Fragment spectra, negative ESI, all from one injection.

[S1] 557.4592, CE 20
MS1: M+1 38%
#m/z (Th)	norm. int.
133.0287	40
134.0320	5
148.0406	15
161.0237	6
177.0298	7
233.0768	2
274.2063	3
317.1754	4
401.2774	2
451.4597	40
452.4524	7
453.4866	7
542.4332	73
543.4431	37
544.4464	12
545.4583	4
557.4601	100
[M-H]- of C36H62O4; a weak lead is hexacosyl (E)-3-(4-hydroxy-3-methoxyphenyl)prop-2-enoate, CCCCCCCCCCCCCCCCCCCCCCCCCCOC(=O)C=Cc1ccc(O)c(OC)c1 or something close to it. Class: Cinnamic acids and derivatives. RT 349 s.
Peaks: 133.0287 C8H5O2- | 161.0237 C9H5O3- | 317.1754 C19H25O4- | 542.4332 C35H58O4-• | 543.4431 C35H59O4- loss of CH2 | 557.4601 C36H61O4- (precursor)
Ranked candidates for C36H62O4 [M-H]-: 40% hexacosyl (E)-3-(4-hydroxy-3-methoxyphenyl)prop-2-enoate, CCCCCCCCCCCCCCCCCCCCCCCCCCOC(=O)C=Cc1ccc(O)c(OC)c1 | 7% hexacosyl (E)-3-(3-hydroxy-4-methoxyphenyl)prop-2-enoate, CCCCCCCCCCCCCCCCCCCCCCCCCCOC(=O)C=Cc1ccc(OC)c(O)c1 | 53% other

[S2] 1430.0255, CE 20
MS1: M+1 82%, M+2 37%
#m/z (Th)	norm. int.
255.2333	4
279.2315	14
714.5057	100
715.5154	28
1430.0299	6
Ion formula C78H147N2O16P2-; adduct and structure open. This ion alone may not settle the call. Some main peaks are unassigned, so the spectrum may be mixed. RT 252 s.

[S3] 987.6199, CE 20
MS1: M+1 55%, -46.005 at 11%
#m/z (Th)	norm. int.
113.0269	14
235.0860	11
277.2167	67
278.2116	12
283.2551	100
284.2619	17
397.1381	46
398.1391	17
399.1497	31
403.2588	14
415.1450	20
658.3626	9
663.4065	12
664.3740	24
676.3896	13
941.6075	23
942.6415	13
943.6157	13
Tentative composition C52H92O15P-. RT 252 s.
Peaks: 277.2167 C18H29O2- | 403.2588 C21H40O5P- | 664.3740 C36H57O9P-• | 676.3896 C34H61O11P-• | 941.6075 C51H90O13P- loss of CH2O2

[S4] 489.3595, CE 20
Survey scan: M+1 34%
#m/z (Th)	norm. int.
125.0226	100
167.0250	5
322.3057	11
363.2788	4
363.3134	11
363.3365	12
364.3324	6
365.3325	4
Tentative composition C30H49O5-. A better scan would help confirm this. Some main peaks are unassigned, so the spectrum may be mixed. RT 245 s.

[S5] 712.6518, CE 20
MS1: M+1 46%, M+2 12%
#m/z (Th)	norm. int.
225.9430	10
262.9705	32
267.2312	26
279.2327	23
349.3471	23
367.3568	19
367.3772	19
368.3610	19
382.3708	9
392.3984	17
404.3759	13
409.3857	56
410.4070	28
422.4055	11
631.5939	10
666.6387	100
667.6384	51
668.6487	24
Ion formula C43H86NO6-; adduct and structure open. A better scan would help confirm this. Some main peaks are unassigned, so the spectrum may be mixed. RT 366 s.

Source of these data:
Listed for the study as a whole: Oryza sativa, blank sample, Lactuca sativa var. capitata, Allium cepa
Acquired on: Waters Xevo G2 Q-Tof
Sample: cultivar: Fresh red; tissue: leaf, stem; growth med: soil (promix and vermiculite); organism: Allium cepa
Dataset: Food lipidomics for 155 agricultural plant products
